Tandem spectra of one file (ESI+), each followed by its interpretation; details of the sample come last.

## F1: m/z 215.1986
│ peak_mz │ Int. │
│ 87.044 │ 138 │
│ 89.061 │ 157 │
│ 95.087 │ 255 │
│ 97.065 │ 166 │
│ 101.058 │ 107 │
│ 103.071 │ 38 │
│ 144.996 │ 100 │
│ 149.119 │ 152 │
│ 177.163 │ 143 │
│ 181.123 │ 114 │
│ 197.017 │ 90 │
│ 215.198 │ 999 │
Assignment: The ion is C13H27O2+. A better scan would help confirm this. RT 402 s.

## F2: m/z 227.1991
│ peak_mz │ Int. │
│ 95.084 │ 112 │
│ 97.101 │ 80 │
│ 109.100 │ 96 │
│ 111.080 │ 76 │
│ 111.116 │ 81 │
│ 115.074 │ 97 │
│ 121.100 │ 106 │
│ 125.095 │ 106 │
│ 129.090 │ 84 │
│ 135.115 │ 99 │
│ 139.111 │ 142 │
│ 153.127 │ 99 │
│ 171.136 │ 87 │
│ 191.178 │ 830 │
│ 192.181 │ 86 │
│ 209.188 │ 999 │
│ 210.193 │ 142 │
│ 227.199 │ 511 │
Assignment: Tentatively delta-Tetradecalactone, CCCCCCCCCC1CCCC(=O)O1 or a related isomer (C14H26O2, [M+H]+). RT 394 s.
Possible structures for C14H26O2 [M+H]+ (probability): delta-Tetradecalactone, CCCCCCCCCC1CCCC(=O)O1: 36%; gamma-Tetradecalactone, CCCCCCCCCCC1CCC(=O)O1: 7%; 8-heptyloxocan-2-one, CCCCCCCC1CCCCCC(=O)O1: 4%; not listed: 53%
Peak assignments: 227.199 C14H27O2+ precursor; 209.188 C14H25O+ (H2O lost); 191.178 C14H23+ (2 H2O lost); 171.136 C10H19O2+ (C4H8 lost); 153.127 C10H17O+ (C4H10O lost); 139.111 C9H15O+ (C5H12O lost); 129.090 C7H13O2+ (C7H14 lost); 125.095 C8H13O+ (C6H14O lost); 121.100 C9H13+ (C5H14O2 lost); 115.074 C6H11O2+ (C8H16 lost); 111.116 C8H15+ (C6H12O2 lost); 111.080 C7H11O+ (C7H16O lost); 109.100 C8H13+ (C6H14O2 lost); 97.101 C7H13+ (C7H14O2 lost); 95.084 C7H11+ (C7H16O2 lost)

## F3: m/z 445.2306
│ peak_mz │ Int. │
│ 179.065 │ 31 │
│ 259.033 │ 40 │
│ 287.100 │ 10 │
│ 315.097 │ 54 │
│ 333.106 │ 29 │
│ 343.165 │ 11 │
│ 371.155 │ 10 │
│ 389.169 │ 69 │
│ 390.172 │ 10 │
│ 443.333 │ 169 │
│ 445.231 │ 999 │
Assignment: Ion formula probably C20H39NaO7P+. RT 410 s.

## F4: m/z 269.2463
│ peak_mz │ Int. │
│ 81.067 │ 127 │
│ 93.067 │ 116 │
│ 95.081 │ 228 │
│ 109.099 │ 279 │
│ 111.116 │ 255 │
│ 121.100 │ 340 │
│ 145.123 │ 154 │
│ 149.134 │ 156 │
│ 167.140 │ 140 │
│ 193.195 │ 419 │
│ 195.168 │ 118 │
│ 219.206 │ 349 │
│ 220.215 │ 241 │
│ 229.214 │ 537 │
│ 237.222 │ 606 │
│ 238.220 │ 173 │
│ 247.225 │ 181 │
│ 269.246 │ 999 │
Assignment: The ion is C17H33O2+. RT 413 s.

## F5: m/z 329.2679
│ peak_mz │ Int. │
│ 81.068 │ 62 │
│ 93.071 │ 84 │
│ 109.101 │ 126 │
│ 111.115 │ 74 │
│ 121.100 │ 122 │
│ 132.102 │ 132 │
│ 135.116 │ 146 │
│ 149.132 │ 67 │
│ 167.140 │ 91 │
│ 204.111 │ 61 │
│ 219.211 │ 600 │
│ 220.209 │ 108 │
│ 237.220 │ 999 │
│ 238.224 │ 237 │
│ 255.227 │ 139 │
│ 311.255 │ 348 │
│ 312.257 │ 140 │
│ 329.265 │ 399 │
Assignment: Probably MG 16:1, C19H36O4, as [M+H]+. RT 403 s.
Peak assignments: 329.265 C19H37O4+ precursor; 311.255 C19H35O3+ (H2O lost); 237.220 C16H29O+ (C3H8O3 lost); 219.211 C16H27+ (C3H10O4 lost); 149.132 C11H17+ (C8H20O4 lost); 135.116 C10H15+ (C9H22O4 lost); 121.100 C9H13+; 111.115 C8H15+; 109.101 C8H13+; 93.071 C7H9+

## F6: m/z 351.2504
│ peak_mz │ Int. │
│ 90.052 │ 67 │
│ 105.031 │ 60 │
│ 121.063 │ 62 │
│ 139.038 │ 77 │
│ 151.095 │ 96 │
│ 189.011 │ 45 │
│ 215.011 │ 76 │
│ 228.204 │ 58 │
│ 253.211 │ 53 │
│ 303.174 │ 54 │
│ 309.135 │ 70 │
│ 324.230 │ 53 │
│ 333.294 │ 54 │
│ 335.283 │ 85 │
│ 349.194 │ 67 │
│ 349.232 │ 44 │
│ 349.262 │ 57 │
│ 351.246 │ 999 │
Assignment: The ion is C19H36NaO4+. Another ion of the same compound would help confirm this. RT 406 s.

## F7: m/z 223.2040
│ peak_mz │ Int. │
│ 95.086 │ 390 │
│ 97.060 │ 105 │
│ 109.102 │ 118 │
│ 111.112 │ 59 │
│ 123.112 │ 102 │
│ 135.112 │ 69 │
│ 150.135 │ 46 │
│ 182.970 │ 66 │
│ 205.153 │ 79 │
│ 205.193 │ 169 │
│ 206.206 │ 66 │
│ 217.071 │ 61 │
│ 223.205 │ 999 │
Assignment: Ion C15H27O+, likely [M+H]+ of C15H26O; structure open. RT 412 s.
Possible structures for C15H26O [M+H]+ (probability): Caryolan-1-ol, CC12CCCC(O)(C1)C1CC(C)(C)C1CC2: 21%; beta-Bisabolol, CC(C)=CCCC(C)C1(O)CC=C(C)CC1: 3%; not listed: 76%
Peak assignments: 223.205 C15H27O+ precursor; 205.193 C15H25+ (H2O lost); 109.102 C8H13+ (C7H14O lost); 95.086 C7H11+ (C8H16O lost)

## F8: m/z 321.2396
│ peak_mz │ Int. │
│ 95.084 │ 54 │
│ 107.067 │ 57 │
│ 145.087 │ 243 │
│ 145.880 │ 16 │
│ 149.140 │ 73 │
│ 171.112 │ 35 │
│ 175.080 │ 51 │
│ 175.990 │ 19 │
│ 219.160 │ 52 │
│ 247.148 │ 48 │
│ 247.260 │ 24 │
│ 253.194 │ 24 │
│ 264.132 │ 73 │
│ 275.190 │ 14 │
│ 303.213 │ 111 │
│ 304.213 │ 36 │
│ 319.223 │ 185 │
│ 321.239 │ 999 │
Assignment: Ion formula probably C20H33O3+. A better scan would help confirm this. RT 406 s.

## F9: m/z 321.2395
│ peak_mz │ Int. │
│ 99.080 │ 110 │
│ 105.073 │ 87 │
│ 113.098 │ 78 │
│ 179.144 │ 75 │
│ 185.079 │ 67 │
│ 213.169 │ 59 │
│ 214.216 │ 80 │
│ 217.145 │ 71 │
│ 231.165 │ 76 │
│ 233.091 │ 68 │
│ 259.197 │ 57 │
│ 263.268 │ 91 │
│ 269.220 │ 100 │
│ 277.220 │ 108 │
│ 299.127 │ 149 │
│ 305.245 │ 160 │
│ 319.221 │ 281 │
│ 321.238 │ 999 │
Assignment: Ion formula probably C20H33O3+. A better scan would help confirm this. RT 397 s.

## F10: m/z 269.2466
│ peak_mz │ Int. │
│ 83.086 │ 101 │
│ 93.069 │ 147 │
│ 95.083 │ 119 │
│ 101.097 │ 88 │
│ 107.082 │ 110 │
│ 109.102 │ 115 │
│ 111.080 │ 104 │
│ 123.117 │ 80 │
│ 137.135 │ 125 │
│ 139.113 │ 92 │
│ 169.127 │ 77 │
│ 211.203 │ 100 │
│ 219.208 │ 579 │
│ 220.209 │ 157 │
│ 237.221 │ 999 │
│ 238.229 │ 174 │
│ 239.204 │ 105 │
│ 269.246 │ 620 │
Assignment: Ion C17H33O2+, likely [M+H]+ of C17H32O2; structure open. RT 406 s.
Peak assignments: 269.246 C17H33O2+ precursor; 237.221 C16H29O+ (CH4O lost); 219.208 C16H27+ (CH6O2 lost); 123.117 C9H15+ (C8H18O2 lost); 111.080 C7H11O+ (C10H22O lost); 101.097 C6H13O+ (C11H20O lost); 93.069 C7H9+ (C10H24O2 lost)

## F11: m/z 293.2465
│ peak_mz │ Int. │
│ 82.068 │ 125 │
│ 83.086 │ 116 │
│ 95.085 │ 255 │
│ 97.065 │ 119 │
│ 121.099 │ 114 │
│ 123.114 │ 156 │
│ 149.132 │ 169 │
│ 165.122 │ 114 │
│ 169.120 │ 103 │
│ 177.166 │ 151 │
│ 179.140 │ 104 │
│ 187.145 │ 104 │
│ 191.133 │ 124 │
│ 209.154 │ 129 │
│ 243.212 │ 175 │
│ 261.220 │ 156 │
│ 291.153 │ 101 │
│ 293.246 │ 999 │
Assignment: The ion is C19H33O2+. RT 413 s.

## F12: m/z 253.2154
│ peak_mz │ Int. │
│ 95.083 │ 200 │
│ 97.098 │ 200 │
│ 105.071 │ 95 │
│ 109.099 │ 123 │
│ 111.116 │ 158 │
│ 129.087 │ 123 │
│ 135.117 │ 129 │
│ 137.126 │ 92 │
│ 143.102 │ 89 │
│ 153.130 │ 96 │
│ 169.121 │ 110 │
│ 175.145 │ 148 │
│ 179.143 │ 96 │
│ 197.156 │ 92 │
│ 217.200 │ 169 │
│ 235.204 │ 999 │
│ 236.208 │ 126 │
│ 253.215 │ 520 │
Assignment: A weak lead: FA 16:2, C16H28O2, [M+H]+. RT 410 s.
Peak assignments: 253.215 C16H29O2+ precursor; 235.204 C16H27O+ (H2O lost); 179.143 C12H19O+ (C4H10O lost); 169.121 C10H17O2+ (C6H12 lost); 135.117 C10H15+ (C6H14O2 lost); 111.116 C8H15+ (C8H14O2 lost); 109.099 C8H13+ (C8H16O2 lost)

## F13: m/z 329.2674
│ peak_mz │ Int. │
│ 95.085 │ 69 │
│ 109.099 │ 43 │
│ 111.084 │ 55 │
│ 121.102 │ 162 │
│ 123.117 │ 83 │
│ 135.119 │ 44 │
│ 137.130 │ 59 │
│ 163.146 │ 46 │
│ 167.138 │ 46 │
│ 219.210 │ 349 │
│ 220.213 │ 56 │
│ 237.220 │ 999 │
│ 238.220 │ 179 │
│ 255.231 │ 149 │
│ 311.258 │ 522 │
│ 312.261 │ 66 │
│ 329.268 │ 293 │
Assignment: Probably MG 16:1, C19H36O4, as [M+H]+. RT 404 s.
Peak assignments: 329.268 C19H37O4+ precursor; 311.258 C19H35O3+ (H2O lost); 255.231 C16H31O2+ (C3H6O2 lost); 237.220 C16H29O+ (C3H8O3 lost); 219.210 C16H27+ (C3H10O4 lost); 137.130 C10H17+ (C9H20O4 lost); 123.117 C9H15+; 95.085 C7H11+

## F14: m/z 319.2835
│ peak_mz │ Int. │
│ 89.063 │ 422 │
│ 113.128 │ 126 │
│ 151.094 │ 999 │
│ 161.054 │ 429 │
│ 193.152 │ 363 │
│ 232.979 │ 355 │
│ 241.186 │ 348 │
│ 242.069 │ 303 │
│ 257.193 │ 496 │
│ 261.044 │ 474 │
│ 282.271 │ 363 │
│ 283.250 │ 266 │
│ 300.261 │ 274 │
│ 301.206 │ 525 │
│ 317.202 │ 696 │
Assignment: The ion is C18H39O4+. A better scan would help confirm this. Some main peaks are unassigned, so the spectrum may be mixed. RT 405 s.

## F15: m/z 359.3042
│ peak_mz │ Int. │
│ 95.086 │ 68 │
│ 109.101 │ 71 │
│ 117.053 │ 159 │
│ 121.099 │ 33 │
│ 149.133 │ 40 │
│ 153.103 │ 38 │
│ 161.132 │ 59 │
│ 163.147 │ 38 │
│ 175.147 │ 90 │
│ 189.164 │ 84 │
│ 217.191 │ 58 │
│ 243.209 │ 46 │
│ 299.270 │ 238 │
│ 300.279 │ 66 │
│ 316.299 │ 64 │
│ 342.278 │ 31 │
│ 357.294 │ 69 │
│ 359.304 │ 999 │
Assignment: Ion C23H39N2O+, likely [M+H]+ of C23H38N2O; structure open. RT 411 s.
Peak assignments: 359.304 C23H39N2O+ precursor; 342.278 C23H36NO+ (NH3 lost); 316.299 C22H38N+ (HNCO lost); 299.270 C22H35+ (CH4N2O lost); 243.209 C18H27+ (C5H12N2O lost); 189.164 C14H21+ (C9H18N2O lost); 175.147 C13H19+ (C10H20N2O lost); 163.147 C12H19+ (C11H20N2O lost); 161.132 C12H17+ (C11H22N2O lost); 109.101 C8H13+; 95.086 C7H11+

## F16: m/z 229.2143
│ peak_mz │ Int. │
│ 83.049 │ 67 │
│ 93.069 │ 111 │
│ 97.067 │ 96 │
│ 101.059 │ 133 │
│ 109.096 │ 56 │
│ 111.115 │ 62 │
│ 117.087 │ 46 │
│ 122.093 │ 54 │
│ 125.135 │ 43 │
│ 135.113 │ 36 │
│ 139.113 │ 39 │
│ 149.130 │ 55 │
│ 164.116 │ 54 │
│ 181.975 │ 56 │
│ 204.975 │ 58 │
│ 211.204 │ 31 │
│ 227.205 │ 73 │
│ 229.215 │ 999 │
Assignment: The ion is C14H29O2+. A better scan would help confirm this. RT 409 s.

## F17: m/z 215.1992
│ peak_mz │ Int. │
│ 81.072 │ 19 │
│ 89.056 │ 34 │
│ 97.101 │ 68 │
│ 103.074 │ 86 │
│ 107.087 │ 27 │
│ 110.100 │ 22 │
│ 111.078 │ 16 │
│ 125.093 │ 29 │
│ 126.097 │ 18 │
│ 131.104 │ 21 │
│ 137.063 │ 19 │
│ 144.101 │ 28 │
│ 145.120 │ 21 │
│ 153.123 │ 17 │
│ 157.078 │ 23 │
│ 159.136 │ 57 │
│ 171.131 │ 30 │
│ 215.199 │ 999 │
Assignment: Ion C13H27O2+, likely [M+H]+ of C13H26O2; structure open. RT 400 s.

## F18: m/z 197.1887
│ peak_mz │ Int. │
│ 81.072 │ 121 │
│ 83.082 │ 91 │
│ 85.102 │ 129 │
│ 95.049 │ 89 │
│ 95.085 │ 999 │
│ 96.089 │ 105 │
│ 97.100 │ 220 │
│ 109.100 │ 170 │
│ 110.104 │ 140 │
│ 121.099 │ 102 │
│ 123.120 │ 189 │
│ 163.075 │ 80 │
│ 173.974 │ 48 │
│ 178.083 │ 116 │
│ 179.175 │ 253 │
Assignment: The ion is C13H25O+. A better scan would help confirm this. RT 394 s.
Peak assignments: 109.100 C8H13+ (C5H12O lost); 97.100 C7H13+ (C6H12O lost); 95.085 C7H11+ (C6H14O lost); 85.102 C6H13+ (C7H12O lost)

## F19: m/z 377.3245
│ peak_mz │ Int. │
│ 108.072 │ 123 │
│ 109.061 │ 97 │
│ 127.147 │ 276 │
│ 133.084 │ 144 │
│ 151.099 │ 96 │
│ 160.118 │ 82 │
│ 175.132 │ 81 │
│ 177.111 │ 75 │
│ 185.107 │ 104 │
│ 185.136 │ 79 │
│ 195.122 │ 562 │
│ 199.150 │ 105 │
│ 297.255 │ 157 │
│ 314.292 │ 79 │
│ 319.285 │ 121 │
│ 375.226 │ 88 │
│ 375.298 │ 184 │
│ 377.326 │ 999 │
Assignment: The ion is C21H45O5+. A better scan would help confirm this. RT 405 s.

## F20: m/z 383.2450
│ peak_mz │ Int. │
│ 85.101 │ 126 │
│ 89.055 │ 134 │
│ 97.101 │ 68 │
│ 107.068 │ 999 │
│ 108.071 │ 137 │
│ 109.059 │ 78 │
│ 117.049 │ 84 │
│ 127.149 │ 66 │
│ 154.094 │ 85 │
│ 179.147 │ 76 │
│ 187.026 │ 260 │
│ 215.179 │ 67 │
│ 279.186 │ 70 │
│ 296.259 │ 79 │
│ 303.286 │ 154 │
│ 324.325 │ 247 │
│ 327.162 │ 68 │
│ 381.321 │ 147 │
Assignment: The ion is C18H39O6S+. A better scan would help confirm this. Some main peaks are unassigned, so the spectrum may be mixed. RT 406 s.

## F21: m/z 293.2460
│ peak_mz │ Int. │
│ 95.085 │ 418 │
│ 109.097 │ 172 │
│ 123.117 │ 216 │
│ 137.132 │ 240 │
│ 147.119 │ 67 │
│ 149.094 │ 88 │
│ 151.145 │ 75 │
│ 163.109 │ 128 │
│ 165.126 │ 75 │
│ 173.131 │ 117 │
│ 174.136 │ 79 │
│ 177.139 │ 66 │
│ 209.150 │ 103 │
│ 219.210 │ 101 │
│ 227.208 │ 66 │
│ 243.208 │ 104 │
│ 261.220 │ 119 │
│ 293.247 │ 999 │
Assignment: The ion is C19H33O2+. RT 411 s.

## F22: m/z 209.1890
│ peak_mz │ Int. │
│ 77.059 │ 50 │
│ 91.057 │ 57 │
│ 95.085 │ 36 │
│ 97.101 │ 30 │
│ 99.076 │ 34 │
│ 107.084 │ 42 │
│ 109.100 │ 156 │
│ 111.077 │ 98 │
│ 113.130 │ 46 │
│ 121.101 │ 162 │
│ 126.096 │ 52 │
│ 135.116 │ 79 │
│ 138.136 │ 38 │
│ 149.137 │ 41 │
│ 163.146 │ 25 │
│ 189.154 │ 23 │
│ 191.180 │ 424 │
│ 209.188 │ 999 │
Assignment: The ion is C14H25O+. A better scan would help confirm this. RT 396 s.
Peak assignments: 209.188 C14H25O+ precursor; 191.180 C14H23+ (H2O lost); 135.116 C10H15+ (C4H10O lost); 121.101 C9H13+ (C5H12O lost); 109.100 C8H13+ (C6H12O lost); 107.084 C8H11+ (C6H14O lost); 97.101 C7H13+ (C7H12O lost); 95.085 C7H11+ (C7H14O lost)

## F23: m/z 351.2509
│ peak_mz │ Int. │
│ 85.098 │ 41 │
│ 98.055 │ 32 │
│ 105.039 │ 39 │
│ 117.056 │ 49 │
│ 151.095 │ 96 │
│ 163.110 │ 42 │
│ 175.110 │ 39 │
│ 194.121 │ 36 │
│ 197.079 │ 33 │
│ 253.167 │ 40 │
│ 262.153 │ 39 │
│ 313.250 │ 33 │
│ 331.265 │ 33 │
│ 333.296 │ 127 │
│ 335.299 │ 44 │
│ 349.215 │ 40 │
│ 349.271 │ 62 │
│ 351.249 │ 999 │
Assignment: The ion is C19H36NaO4+. Another ion of the same compound would help confirm this. RT 405 s.

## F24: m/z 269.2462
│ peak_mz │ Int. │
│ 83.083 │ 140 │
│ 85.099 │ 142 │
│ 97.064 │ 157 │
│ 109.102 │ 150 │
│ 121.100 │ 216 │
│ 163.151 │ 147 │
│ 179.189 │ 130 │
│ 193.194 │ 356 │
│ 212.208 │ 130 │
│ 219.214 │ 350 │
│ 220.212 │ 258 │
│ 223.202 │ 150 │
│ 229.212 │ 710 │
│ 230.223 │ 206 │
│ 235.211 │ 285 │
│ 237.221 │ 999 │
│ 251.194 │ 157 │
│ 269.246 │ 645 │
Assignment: A weak lead: FA 16:1 methyl ester, C17H32O2, [M+H]+. RT 407 s.

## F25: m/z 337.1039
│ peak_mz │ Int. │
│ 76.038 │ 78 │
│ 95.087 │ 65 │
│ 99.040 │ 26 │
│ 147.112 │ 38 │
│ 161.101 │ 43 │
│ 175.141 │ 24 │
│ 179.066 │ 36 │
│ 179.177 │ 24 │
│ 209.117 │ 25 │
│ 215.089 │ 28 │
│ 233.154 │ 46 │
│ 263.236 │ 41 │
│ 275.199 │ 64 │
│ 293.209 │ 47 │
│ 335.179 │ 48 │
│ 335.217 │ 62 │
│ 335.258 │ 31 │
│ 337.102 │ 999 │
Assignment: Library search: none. Formula: undetermined. Low-mass fragments fit 76.038 C2H6NO2+. RT 395 s.

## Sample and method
Sample origin: Homo sapiens
Acquired on: maXis
Preparation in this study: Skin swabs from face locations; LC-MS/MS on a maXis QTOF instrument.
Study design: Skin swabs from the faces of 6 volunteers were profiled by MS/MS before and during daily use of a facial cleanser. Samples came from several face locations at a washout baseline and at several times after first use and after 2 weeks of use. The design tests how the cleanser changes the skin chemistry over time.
Run details: material: facial skin swab; time: day 1, 0 hours after first use; treatment: Colgate facial cleanser
Study: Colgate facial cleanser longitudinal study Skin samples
